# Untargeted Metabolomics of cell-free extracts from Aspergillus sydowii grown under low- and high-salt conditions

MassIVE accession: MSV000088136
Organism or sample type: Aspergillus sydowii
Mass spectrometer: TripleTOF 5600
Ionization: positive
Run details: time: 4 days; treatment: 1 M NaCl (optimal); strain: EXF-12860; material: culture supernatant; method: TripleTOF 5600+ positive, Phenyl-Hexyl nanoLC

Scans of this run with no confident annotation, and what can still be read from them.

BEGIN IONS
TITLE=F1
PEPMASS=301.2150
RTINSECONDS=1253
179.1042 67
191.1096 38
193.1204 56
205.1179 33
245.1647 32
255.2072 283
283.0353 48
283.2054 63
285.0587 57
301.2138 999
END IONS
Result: Precursor loses H2O to 283.2054. The ion is C20H29O2+. A better scan would help confirm this.

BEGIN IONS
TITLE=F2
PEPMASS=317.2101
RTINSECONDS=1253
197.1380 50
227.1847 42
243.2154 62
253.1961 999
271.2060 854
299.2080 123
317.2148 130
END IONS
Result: Precursor loses CH2O2 to 271.2060, CH2O2 + H2O to 253.1961. Likely formula C20H28O3 ([M+H]+, ion C20H29O3+).

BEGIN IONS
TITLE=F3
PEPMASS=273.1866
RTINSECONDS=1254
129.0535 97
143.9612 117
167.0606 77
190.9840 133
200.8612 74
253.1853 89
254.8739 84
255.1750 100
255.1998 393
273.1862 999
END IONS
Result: Precursor loses H2O to 255.1750. No confident formula. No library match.

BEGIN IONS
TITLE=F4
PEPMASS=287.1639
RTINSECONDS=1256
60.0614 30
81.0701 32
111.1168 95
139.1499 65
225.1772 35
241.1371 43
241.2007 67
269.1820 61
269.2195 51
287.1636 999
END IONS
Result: Ion formula probably C16H24NaO3+. This ion alone may not settle the call.

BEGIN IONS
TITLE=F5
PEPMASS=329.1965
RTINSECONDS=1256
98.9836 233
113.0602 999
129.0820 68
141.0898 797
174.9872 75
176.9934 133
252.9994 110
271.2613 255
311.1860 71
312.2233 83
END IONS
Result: Ion formula probably C17H29O6+. This ion alone may not settle the call.

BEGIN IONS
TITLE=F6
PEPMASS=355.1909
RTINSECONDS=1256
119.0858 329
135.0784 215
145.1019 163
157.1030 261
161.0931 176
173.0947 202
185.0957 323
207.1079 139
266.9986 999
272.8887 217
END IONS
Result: Likely formula C22H26O4 ([M+H]+, ion C22H27O4+).

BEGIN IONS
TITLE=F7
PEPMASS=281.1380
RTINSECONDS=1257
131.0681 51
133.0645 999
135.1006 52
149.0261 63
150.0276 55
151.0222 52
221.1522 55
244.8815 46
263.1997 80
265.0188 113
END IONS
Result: Ion formula probably C15H21O5+.

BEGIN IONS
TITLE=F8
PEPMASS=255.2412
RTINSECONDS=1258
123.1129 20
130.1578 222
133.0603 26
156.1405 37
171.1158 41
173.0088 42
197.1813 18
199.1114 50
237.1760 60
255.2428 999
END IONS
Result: Low-mass fragments fit 130.1578 C8H20N+. No confident formula. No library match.

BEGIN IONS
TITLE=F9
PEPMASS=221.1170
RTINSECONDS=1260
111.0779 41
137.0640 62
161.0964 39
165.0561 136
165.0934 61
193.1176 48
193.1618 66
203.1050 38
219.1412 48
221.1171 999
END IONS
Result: Precursor loses C4H8 to 165.0561, C2H4O2 to 161.0964. The ion is C13H17O3+.

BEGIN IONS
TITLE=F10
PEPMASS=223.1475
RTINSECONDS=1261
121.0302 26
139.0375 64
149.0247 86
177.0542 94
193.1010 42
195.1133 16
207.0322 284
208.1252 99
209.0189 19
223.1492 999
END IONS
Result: Likely siloxane background ion.

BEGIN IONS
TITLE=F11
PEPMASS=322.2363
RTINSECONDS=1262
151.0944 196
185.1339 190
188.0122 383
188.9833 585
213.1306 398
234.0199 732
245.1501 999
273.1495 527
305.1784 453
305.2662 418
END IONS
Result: No confident formula. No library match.

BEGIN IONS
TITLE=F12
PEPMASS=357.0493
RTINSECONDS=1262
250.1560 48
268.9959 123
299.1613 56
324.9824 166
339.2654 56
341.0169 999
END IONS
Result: Likely siloxane background ion.

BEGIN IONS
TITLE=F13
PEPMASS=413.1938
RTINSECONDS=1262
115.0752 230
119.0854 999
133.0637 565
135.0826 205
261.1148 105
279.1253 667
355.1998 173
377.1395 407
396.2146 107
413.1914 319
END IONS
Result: Likely formula C24H28O6 ([M+H]+, ion C24H29O6+). A better scan would help confirm this.

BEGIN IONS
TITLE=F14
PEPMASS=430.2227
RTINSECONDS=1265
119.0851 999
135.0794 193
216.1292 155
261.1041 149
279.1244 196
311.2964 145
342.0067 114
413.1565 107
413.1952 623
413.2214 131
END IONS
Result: Precursor loses NH3 to 413.1952. Ion formula probably C24H32NO6+.

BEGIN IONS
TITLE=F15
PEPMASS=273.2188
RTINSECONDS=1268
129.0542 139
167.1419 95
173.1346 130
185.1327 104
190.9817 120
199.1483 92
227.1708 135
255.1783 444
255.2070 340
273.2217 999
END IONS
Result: Precursor loses H2O to 255.2070. The ion is C19H29O+. A better scan would help confirm this.

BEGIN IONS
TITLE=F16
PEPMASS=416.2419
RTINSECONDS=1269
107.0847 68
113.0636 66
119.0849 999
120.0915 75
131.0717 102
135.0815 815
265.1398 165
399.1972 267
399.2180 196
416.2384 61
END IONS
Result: Precursor loses NH3 to 399.2180. Likely formula C24H30O5 ([M+NH4]+, ion C24H34NO5+).

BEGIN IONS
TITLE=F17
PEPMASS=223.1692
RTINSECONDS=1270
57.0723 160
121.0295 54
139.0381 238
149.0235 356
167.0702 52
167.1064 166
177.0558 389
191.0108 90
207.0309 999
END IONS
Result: Likely siloxane background ion.

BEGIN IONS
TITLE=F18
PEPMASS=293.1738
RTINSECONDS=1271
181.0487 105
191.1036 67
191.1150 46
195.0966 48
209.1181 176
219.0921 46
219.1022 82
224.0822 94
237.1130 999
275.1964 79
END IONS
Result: Precursor loses C4H8 to 237.1130. Ion formula probably C17H25O4+. A better scan would help confirm this.

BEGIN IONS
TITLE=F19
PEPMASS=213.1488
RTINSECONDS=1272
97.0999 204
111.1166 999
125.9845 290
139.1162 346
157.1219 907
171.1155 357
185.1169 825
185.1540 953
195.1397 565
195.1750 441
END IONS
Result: Precursor loses H2O to 195.1397, CO to 185.1540, C2H4 to 185.1169. Low-mass fragments fit 111.1166 C8H15+, 97.0999 C7H13+. Ranked ion formulas (unconfirmed): C12H21O3+ (score 0.92, explains 54%). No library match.

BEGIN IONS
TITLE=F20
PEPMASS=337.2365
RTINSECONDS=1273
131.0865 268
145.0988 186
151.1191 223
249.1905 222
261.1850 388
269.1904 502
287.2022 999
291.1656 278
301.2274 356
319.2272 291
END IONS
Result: Precursor loses H2O to 319.2272. Low-mass fragments fit 131.0865 C10H11+. Ranked ion formulas (unconfirmed): C20H33O4+ (score 0.92, explains 52%). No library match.

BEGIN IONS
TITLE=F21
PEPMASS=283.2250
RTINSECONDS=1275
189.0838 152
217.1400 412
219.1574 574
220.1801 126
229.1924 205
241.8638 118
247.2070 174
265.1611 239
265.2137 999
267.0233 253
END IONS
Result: Precursor loses H2O to 265.2137, 3 H2O to 229.1924. No confident formula. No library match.

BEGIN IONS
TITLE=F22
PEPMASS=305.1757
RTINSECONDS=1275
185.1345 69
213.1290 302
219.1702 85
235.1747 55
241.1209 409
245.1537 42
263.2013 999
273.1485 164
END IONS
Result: Precursor loses CH4O to 273.1485. Ion formula probably C18H25O4+. A better scan would help confirm this.

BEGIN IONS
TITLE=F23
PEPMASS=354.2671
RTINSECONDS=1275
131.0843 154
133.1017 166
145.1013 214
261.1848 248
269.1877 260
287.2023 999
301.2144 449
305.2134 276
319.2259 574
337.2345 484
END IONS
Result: Low-mass fragments fit 133.1017 C10H13+. Ranked ion formulas (unconfirmed): C20H36NO4+ (score 0.34, explains 69%). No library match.

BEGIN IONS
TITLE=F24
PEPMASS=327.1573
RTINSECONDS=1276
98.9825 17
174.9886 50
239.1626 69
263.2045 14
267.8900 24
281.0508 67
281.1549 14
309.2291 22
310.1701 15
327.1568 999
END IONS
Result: Ion formula probably C18H24NaO4+. This ion alone may not settle the call.

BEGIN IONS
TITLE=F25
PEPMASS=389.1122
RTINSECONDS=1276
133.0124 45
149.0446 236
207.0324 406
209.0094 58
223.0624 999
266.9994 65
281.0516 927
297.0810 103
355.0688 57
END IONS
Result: Likely siloxane background ion.

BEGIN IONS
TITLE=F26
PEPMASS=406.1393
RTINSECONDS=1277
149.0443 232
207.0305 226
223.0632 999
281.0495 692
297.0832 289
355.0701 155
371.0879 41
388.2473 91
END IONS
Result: No confident formula. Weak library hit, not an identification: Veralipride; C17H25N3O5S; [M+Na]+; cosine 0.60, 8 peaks.

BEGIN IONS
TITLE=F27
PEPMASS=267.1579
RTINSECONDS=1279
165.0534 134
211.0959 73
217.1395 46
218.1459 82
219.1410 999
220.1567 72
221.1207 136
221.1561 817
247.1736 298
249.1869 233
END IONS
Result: Likely formula C15H22O4 ([M+H]+, ion C15H23O4+). Some main peaks are unassigned, so the spectrum may be mixed.

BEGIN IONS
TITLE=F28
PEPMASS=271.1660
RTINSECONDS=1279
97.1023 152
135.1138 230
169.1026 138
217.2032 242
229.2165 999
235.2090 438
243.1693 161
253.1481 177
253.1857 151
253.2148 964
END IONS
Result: Low-mass fragments fit 97.1023 C7H13+. No confident formula. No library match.

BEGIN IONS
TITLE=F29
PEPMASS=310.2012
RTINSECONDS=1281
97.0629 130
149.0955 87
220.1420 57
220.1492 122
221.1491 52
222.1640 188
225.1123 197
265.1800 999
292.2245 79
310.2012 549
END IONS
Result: Precursor loses CH3NO to 265.1800. The ion is C17H28NO4+. A better scan would help confirm this.

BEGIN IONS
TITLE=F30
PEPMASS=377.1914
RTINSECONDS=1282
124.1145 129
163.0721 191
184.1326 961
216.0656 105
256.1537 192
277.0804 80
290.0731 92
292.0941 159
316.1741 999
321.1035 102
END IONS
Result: Ranked ion formulas (unconfirmed): C16H29N2O8+ (score 0.12, explains 58%). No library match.

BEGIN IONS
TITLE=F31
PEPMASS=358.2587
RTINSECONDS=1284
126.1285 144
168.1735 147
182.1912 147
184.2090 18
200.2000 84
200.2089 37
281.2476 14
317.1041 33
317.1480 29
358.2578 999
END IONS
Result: Low-mass fragments fit 168.1735 C11H22N+, 126.1285 C8H16N+. Ranked ion formulas (unconfirmed): C19H36NO5+ (score 0.53, explains 56%). The first would be C19H35NO5 as [M+H]+. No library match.

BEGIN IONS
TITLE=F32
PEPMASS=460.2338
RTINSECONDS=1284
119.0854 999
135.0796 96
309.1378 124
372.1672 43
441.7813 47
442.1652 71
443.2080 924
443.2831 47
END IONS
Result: Precursor loses NH3 to 443.2080. Ranked ion formulas (unconfirmed): C25H34NO7+ (score 0.63, explains 68%). The first would be C25H30O7 as [M+NH4]+. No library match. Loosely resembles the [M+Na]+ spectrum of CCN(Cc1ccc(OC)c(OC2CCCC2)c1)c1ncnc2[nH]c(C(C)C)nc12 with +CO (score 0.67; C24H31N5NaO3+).

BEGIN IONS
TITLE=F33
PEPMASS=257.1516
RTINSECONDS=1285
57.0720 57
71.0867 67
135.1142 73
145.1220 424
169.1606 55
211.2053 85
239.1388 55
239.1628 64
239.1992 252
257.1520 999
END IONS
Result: Low-mass fragments fit 169.1606 C11H21O+, 71.0867 C5H11+. No confident formula. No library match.

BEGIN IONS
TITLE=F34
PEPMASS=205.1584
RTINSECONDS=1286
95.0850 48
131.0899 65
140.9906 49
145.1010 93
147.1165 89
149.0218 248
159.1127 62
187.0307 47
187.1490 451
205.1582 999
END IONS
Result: Precursor loses H2O to 187.1490. The ion is C14H21O+. A better scan would help confirm this.
